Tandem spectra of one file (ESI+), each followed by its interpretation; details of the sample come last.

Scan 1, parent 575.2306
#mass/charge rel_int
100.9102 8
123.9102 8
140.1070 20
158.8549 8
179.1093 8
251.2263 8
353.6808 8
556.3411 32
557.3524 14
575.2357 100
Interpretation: Composition C24H40NaO14+; not identified further. Another ion of the same compound would help confirm this. It comes off at 6.1 min.

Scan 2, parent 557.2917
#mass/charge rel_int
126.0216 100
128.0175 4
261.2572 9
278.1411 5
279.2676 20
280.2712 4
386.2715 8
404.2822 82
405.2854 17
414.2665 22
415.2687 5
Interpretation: Ion C24H49N2O8S2+, likely [M+H]+ of C24H48N2O8S2; structure open. (p = 0.76). It comes off at 6.9 min.
Peak formulas, by exact mass: m/z 126.0216 C2H8NO3S+; m/z 261.2572 C19H33+; m/z 278.1411 C12H24NO4S+; m/z 279.2676 C19H35O+; m/z 386.2715 C21H40NO3S+; m/z 404.2822 C21H42NO4S+; m/z 414.2665 C22H40NO4S+
Chance of each structure for C24H48N2O8S2 [M+H]+: O=C(CCCCCCCCCCCCCCCCCCC(=O)NCCS(=O)(=O)O)NCCS(=O)(=O)O (in silico): 10%; not listed: 90%

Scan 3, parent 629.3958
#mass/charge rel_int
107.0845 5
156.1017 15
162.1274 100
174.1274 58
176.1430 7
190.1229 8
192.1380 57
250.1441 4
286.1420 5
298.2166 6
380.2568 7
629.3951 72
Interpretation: Low-mass fragments fit 174.1274 C12H16N+, 162.1274 C11H16N+, 156.1017 C8H14NO2+. Formula: undetermined. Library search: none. It comes off at 7.0 min.

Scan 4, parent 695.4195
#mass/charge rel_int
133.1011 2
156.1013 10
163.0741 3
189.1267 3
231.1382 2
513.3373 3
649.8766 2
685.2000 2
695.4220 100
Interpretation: Low-mass fragments fit 156.1013 C8H14NO2+, 133.1011 C10H13+. Formula: undetermined. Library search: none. It comes off at 7.7 min.

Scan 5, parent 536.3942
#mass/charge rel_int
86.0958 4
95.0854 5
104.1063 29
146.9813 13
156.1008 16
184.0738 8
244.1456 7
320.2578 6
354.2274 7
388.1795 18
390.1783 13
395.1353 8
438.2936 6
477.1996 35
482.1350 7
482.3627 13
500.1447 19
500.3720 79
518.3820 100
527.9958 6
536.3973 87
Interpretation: Mass differences fit H2O to 518.3820, 2 H2O to 500.3720. Low-mass fragments fit 104.1063 C5H14NO+. Formula: undetermined. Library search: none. It comes off at 8.3 min.

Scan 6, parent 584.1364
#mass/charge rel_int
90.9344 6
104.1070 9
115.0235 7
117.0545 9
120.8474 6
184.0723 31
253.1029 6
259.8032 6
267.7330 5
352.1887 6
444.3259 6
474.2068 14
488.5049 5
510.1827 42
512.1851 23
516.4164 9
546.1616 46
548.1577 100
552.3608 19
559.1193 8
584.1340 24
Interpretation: Mass differences fit HCl to 548.1577. Low-mass fragments fit 117.0545 C5H9O3+, 104.1070 C5H14NO+. Formula: undetermined. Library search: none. It comes off at 8.4 min.

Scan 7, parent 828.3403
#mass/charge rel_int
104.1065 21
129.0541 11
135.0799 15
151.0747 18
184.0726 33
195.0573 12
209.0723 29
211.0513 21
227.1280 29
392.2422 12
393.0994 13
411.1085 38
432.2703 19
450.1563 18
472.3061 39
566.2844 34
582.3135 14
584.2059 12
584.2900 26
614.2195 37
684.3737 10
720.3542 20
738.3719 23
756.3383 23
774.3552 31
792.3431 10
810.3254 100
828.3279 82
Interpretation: Low-mass fragments fit 135.0799 C9H11O+, 129.0541 C6H9O3+, 104.1065 C5H14NO+. Formula: undetermined. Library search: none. It comes off at 8.7 min.

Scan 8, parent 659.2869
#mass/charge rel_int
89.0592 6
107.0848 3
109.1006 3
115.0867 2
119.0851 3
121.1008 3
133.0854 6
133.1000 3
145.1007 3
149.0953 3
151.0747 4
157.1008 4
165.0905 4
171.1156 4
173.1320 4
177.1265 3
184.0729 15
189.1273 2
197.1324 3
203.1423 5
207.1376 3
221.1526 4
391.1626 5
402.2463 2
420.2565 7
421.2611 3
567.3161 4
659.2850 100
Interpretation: Low-mass fragments fit 173.1320 C13H17+, 165.0905 C10H13O2+, 157.1008 C12H13+, 149.0953 C10H13O+, 145.1007 C11H13+, 133.0854 C6H13O3+, 121.1008 C9H13+, 119.0851 C9H11+, 115.0867 C5H11N2O+, 109.1006 C8H13+, 107.0848 C8H11+, 89.0592 C4H9O2+. Formula: undetermined. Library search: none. It comes off at 10.5 min.

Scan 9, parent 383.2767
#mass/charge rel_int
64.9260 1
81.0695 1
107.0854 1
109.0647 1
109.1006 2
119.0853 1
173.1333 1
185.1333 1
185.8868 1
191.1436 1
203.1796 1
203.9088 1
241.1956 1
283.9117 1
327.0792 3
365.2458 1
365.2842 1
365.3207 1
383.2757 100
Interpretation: Composition C20H40NaO5+; not identified further. Another ion of the same compound would help confirm this. It comes off at 10.8 min.

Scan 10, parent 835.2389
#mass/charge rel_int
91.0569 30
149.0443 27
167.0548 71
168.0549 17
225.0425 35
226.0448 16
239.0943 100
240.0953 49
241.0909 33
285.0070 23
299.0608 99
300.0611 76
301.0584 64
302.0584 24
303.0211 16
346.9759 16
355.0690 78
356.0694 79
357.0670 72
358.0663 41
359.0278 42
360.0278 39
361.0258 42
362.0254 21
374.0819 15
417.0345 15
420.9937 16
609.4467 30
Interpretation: Low-mass fragments fit 168.0549 C10H6N3+, 149.0443 C5H9O5+. Formula: undetermined. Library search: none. It comes off at 13.6 min.

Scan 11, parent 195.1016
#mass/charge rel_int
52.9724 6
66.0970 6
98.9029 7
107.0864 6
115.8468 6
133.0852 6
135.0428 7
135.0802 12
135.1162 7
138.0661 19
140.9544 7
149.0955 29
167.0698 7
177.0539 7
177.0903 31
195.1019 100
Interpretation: Ion C11H15O3+, likely [M+H]+ of C11H14O3; structure open. (p = 0.72). It comes off at 16.0 min.
Peak formulas, by exact mass: m/z 135.0428 C8H7O2+ loss of C3H8O; m/z 135.0802 C9H11O+ loss of C2H4O2; m/z 138.0661 C8H10O2+•; m/z 149.0955 C10H13O+ loss of CH2O2; m/z 167.0698 C9H11O3+ loss of C2H4; m/z 177.0903 C11H13O2+ loss of H2O; m/z 195.1019 C11H15O3+ (precursor)
Chance of each structure for C11H14O3 [M+H]+: 7-hydroxy-4,4a-dimethyl-4,5-dihydro-3H-chromen-2-one, CC1CC(=O)OC2=CC(O)=CCC21C: 11%; Auxofuran, CCCc1coc2c1C(O)CCC2=O: 3%; not listed: 86%

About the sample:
Source given for the study: environmental samples
Instrument: LTQ Orbitrap Elite
Study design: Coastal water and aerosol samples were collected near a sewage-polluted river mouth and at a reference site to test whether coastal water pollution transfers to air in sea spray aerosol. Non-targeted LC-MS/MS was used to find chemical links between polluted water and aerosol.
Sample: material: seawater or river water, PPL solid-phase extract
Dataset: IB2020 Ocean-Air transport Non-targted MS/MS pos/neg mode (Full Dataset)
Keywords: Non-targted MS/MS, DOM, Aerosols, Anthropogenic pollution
